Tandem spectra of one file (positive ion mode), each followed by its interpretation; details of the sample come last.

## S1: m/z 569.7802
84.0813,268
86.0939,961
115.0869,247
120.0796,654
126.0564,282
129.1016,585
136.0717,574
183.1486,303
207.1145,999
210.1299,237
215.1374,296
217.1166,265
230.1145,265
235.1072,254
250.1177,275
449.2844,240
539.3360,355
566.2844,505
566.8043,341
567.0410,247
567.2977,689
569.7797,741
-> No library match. No formula scored well. Small ions: 120.0796 C8H10N+, 115.0869 C5H11N2O+. RT = 175 s

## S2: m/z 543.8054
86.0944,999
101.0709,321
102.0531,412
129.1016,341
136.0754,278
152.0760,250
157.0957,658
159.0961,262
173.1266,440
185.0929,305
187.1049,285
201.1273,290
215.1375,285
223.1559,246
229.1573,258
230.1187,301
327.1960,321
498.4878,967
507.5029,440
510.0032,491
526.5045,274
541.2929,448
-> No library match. No formula scored well. Small ions: 136.0754 C8H10NO+, 101.0709 C4H9N2O+. RT = 185 s

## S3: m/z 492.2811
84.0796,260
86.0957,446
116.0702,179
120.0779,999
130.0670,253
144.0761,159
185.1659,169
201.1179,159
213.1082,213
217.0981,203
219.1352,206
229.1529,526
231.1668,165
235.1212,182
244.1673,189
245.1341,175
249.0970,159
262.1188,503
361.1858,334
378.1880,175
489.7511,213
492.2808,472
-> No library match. No formula scored well. Small ions: 144.0761 C5H10N3O2+, 116.0702 C5H10NO2+, 86.0957 C5H12N+. RT = 192 s

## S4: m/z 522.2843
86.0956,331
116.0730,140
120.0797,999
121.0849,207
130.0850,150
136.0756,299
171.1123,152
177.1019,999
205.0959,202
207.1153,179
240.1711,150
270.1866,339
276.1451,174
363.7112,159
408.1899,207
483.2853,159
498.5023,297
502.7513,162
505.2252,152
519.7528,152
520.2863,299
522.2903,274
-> Ion formula probably C29H41NNaO6+. This spectrum alone may not be enough to confirm it. RT = 200 s

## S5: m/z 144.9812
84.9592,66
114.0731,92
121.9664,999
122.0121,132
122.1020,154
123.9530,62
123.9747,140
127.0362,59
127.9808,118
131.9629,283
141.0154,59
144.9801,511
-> Likely inorganic or metal-containing ion. A better scan would help confirm this. Confidence 0.78. RT = 201 s

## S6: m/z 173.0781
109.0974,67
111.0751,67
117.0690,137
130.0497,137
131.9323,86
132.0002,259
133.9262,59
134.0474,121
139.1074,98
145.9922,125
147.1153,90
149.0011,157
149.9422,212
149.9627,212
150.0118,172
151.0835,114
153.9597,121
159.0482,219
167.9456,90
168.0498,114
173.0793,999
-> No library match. No formula scored well. Small ions: 130.0497 C5H8NO3+. RT = 206 s

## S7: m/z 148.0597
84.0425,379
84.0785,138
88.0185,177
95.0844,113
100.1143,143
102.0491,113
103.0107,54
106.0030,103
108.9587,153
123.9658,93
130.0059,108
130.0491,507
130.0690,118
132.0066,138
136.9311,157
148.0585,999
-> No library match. No formula scored well. Neutral losses: H2O to 130.0491, CH2O2 + H2O to 84.0425. Small ions: 130.0491 C5H8NO3+. RT = 207 s

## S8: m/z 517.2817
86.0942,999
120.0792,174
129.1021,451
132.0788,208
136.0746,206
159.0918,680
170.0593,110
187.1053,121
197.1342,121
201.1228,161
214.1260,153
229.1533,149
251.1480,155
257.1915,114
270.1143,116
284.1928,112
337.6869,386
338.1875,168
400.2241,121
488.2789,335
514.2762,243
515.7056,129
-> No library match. No formula scored well. Small ions: 129.1021 C6H13N2O+. RT = 213 s

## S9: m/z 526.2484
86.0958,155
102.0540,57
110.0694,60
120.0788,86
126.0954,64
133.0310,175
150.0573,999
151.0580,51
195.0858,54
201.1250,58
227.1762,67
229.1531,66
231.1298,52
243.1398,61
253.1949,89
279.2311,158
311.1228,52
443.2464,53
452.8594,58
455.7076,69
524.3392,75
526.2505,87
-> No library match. No formula scored well. Small ions: 102.0540 C4H8NO2+, 86.0958 C5H12N+. RT = 227 s

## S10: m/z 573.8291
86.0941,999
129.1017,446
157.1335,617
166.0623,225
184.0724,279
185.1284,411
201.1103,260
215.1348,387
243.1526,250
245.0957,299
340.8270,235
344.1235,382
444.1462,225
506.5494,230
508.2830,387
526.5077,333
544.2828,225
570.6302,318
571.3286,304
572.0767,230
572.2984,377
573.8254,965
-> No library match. No formula scored well. Small ions: 157.1335 C8H17N2O+, 129.1017 C6H13N2O+. RT = 234 s

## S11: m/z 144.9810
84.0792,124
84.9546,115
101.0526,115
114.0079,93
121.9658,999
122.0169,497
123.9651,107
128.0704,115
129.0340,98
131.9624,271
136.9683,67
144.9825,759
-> Likely inorganic or metal-containing ion. Confidence 0.80. RT = 234 s

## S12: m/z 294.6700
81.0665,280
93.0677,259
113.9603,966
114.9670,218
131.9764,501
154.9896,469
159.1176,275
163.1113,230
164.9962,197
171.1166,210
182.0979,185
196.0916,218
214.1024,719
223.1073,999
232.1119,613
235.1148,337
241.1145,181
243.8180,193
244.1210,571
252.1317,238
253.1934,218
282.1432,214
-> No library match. No formula scored well. RT = 306 s

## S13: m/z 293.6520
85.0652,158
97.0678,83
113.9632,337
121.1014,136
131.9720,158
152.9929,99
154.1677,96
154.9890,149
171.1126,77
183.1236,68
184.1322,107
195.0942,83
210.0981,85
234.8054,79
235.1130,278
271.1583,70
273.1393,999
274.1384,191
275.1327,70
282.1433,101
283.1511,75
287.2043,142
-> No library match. No formula scored well. Small ions: 85.0652 C5H9O+. RT = 321 s

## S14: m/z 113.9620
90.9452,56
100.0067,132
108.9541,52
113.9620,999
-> Likely inorganic or metal-containing ion. Confidence 0.80. RT = 330 s

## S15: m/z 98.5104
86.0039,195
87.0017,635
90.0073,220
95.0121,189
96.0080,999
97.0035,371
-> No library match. No formula scored well. RT = 363 s

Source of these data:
Sample origin: Mus musculus
MS platform: maXis
Preparation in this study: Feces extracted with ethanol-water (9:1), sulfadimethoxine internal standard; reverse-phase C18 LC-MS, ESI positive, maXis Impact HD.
Treatment: high-fat diet
Time: 6 months
Health: NASH, obesity, no IgA
Extract: ethanol-water (9:1)
Antibiotics: none
Material: feces
Strain: C57Bl/6
Genotype: Iga knockout
Method: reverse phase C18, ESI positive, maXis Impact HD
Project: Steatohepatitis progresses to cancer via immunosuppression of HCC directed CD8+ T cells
